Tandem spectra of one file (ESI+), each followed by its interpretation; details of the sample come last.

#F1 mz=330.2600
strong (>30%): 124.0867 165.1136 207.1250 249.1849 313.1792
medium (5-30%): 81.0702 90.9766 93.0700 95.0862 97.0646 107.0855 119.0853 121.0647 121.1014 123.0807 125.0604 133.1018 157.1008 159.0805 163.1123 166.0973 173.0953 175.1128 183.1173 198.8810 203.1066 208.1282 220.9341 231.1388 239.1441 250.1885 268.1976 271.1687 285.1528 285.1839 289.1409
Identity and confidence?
By mass alone: 125.0604 C7H9O2+, 121.1014 C9H13+, 119.0853 C9H11+, 107.0855 C8H11+, 95.0862 C7H11+, 93.0700 C7H9+, 81.0702 C6H9+. RT 476 s.

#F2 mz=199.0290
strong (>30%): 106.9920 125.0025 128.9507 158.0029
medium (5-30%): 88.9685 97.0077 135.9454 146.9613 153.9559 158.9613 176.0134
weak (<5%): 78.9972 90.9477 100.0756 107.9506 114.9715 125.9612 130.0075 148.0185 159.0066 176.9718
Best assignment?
Likely inorganic or metal-containing ion. This scan alone may not settle the call. RT 467 s.

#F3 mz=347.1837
strong (>30%): 347.1832 [C20H27O5+ precursor]
medium (5-30%): 80.9480 95.0854 [C7H11+] 105.0695 [C8H9+] 107.0856 [C8H11+] 109.1013 [C8H13+] 119.0852 [C9H11+] 121.1016 [C9H13+] 123.0799 [C8H11O+] 133.1021 [C10H13+] 135.0807 [C9H11O+] 147.0809 [C10H11O+] 149.0967 [C10H13O+] 161.0956 [C11H13O+] 163.1122 [C11H15O+] 171.1163 [C13H15+] 183.1158 [C14H15+] 203.1063 [C13H15O2+] 213.1274 [C15H17O+] 213.1641 [C16H21+] 215.2684 223.1504 237.7650 256.0827 283.0849 283.1682 [C19H23O2+] 287.1622 [C18H23O3+] 301.1799 [C19H25O3+] 307.1883 329.1753 [C20H25O4+]
weak (<5%): 125.1207
Which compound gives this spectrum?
Ion formula probably C20H27O5+. RT 473 s.

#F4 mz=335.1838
strong (>30%): 335.1835 [C19H27O5+ precursor]
medium (5-30%): 81.0700 [C6H9+] 95.0858 [C7H11+] 107.0856 [C8H11+] 109.0653 [C7H9O+] 109.1012 [C8H13+] 113.0594 [C6H9O2+] 119.0857 [C9H11+] 121.1016 [C9H13+] 123.0807 [C8H11O+] 133.1009 [C10H13+] 135.0803 [C9H11O+] 145.1018 [C11H13+] 147.1167 [C11H15+] 151.0757 [C9H11O2+] 157.1025 161.0968 [C11H13O+] 163.0749 [C10H11O2+] 163.1122 [C11H15O+] 169.1017 [C13H13+] 171.1172 [C13H15+] 185.1323 [C14H17+] 187.1121 [C13H15O+] 197.1331 [C15H17+] 205.1225 [C13H17O2+] 225.1638 [C17H21+] 243.1369 [C16H19O2+] 271.1711 [C18H23O2+] 289.1780 [C18H25O3+] 290.1807 299.1994 300.1667 301.1417 [C18H21O4+] 317.1739 [C19H25O4+] 317.2117 319.1548 [C18H23O5+]
Identity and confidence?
Ion formula probably C19H27O5+. RT 467 s.

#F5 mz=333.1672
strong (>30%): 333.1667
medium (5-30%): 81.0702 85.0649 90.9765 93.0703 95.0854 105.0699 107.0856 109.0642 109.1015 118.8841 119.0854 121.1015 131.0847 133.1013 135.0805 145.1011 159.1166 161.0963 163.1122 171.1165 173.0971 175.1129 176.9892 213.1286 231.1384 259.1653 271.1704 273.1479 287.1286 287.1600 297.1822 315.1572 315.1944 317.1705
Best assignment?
Neutral losses: H2O to 315.1572, C2H4O2 to 273.1479, C6H10O5 to 171.1165. By mass alone: 171.1165 C13H15+, 159.1166 C12H15+, 145.1011 C11H13+, 133.1013 C10H13+, 121.1015 C9H13+, 119.0854 C9H11+, 109.1015 C8H13+, 107.0856 C8H11+, 105.0699 C8H9+, 95.0854 C7H11+, 93.0703 C7H9+, 81.0702 C6H9+. RT 474 s.

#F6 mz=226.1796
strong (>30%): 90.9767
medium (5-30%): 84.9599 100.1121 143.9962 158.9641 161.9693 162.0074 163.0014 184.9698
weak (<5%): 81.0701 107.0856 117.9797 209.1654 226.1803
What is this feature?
Ion formula probably C13H24NO2+. This scan alone may not settle the call. Some main peaks are unassigned, so the spectrum may be mixed. RT 471 s.

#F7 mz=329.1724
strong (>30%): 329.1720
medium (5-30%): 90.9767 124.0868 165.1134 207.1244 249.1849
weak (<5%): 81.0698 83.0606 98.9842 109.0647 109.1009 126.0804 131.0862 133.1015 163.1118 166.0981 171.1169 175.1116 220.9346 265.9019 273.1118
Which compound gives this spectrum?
By mass alone: 171.1169 C13H15+, 133.1015 C10H13+, 131.0862 C10H11+, 109.1009 C8H13+, 83.0606 C4H7N2+, 81.0698 C6H9+. RT 475 s.

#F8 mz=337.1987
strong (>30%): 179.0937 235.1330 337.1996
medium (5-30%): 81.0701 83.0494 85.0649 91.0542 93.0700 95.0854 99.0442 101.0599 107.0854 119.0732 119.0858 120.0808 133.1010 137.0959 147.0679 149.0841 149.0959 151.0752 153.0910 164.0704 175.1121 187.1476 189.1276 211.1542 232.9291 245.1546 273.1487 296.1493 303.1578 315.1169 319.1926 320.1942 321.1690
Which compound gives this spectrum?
By mass alone: 133.1010 C10H13+, 120.0808 C8H10N+, 119.0858 C9H11+, 107.0854 C8H11+, 95.0854 C7H11+, 93.0700 C7H9+, 91.0542 C7H7+, 81.0701 C6H9+. RT 475 s.

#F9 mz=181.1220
strong (>30%): 139.0389 181.1223 [C11H17O2+ precursor]
medium (5-30%): 93.0699 [C7H9+] 95.0492 [C6H7O+] 107.0855 [C8H11+] 112.9667 116.9721 121.0282 121.1015 [C9H13+] 123.0802 [C8H11O+] 125.0599 [C7H9O2+] 135.1167 [C10H15+] 140.0682 163.1114 [C11H15O+] 176.9809
weak (<5%): 81.0701 [C6H9+] 83.0493 [C5H7O+] 84.9598 95.0854 [C7H11+] 96.0523 107.0495 111.0438 [C6H7O2+] 121.0650 [C8H9O+] 130.9774 135.0805 [C9H11O+] 136.1202 139.0754 [C8H11O2+] 139.1228 139.9882 140.0423 145.1017 [C11H13+] 149.0958 153.1275 158.9719 164.1154 174.9845
Best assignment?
Likely formula C11H16O2 ([M+H]+, ion C11H17O2+). RT 476 s.
Structure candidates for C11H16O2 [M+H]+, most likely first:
  0.16 Dihydroactinidiolide, CC1(C)CCCC2(C)OC(=O)C=C12
  0.84 not listed

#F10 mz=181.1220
strong (>30%): 181.1223 [C11H17O2+ precursor]
medium (5-30%): 95.0856 [C7H11+] 107.0855 [C8H11+] 121.1012 [C9H13+] 135.1168 [C10H15+] 163.1118 [C11H15O+]
weak (<5%): 79.0545 [C6H7+] 81.0701 [C6H9+] 93.0698 [C7H9+] 95.0491 [C6H7O+] 108.0889 116.9718 119.0854 [C9H11+] 121.0649 [C8H9O+] 122.1044 123.0804 [C8H11O+] 125.0597 [C7H9O2+] 135.0803 136.1201 137.1324 [C10H17+] 139.0388 139.0755 [C8H11O2+] 140.0683 140.0784 145.1011 [C11H13+] 153.1275 [C10H17O+] 164.1152 176.9808
Which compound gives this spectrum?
[M+H]+ of C11H16O2, probably Dihydroactinidiolide, CC1(C)CCCC2(C)OC(=O)C=C12. RT 470 s.
Structure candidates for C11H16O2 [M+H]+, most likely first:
  0.82 Dihydroactinidiolide, CC1(C)CCCC2(C)OC(=O)C=C12
  0.18 not listed

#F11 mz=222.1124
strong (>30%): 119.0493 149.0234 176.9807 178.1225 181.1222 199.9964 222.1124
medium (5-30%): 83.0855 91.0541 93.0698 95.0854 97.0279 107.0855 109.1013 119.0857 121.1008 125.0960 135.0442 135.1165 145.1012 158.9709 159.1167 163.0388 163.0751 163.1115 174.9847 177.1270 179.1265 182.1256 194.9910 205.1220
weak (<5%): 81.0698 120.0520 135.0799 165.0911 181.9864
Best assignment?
Ion formula probably C12H16NO3+. RT 470 s.

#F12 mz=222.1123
strong (>30%): 109.1012 [C8H13+] 119.0492 [C8H7O+] 149.0235 [C8H5O3+] 176.9806 178.1227 [C11H16NO+] 199.9964 222.1125 [C12H16NO3+ precursor]
medium (5-30%): 91.0543 [C7H7+] 107.0856 [C8H11+] 121.1012 [C9H13+] 125.0962 [C8H13O+] 135.0438 [C8H7O2+] 135.1168 [C10H15+] 137.0961 [C9H13O+] 159.1169 163.0394 [C9H7O3+] 163.0755 [C10H11O2+] 163.1113 [C11H15O+] 174.9848 177.1273 179.1259 181.1217 194.9915 205.1227
weak (<5%): 79.0543 83.0855 [C6H11+] 93.0698 95.0492 95.0854 123.0801 [C8H11O+] 127.1116 133.1011 [C10H13+] 165.0910 [C10H13O2+] 175.9849 181.9864 199.0014
What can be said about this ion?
Ion formula probably C12H16NO3+. RT 476 s.

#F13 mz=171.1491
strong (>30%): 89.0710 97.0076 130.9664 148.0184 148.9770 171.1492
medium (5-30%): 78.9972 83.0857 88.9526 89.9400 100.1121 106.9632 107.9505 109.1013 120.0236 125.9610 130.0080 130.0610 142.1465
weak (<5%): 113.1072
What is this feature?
Likely formula C9H18N2O ([M+H]+, ion C9H19N2O+). Some main peaks are unassigned, so the spectrum may be mixed. RT 474 s.

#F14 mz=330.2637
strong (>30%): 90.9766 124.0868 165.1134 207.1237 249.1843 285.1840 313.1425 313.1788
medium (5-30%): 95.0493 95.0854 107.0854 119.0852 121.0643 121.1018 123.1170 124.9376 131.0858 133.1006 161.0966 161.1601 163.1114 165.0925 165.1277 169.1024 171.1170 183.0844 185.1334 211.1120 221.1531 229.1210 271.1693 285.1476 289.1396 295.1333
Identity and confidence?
Ion formula probably C18H36NO4+. RT 468 s.

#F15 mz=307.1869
strong (>30%): 307.1870 [C16H28NaO4+ precursor]
medium (5-30%): 109.1009 [C8H13+] 289.1785 [C16H26NaO3+]
weak (<5%): 81.0701 [C6H9+] 95.0489 [C6H7O+] 95.0548 95.0854 [C7H11+] 105.0696 [C8H9+] 109.0647 [C7H9O+] 119.0859 [C9H11+] 121.1010 [C9H13+] 125.0958 [C8H13O+] 133.1014 [C10H13+] 151.0753 [C9H11O2+] 161.0958 [C11H13O+] 173.0949 [C10H14NaO+] 173.1322 [C13H17+] 189.1269 [C13H17O+] 205.1219 [C13H17O2+] 207.1374 [C13H19O2+] 219.1373 [C14H19O2+] 220.9066 231.1376 243.1364 243.1749 247.1696 [C16H23O2+] 261.1493 261.1824 [C15H26NaO2+] 271.1701 290.1798
What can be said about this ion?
Ion formula probably C16H28NaO4+. RT 472 s.

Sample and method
Source given for the study: environmental samples
Instrument: Q Exactive
Preparation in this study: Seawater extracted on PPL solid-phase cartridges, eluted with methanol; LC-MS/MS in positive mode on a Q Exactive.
Sample: method: positive mode; material: seawater dissolved organic matter; extract: PPL solid-phase extraction
Study: Marine DOM Hawaii K-Bay Survey
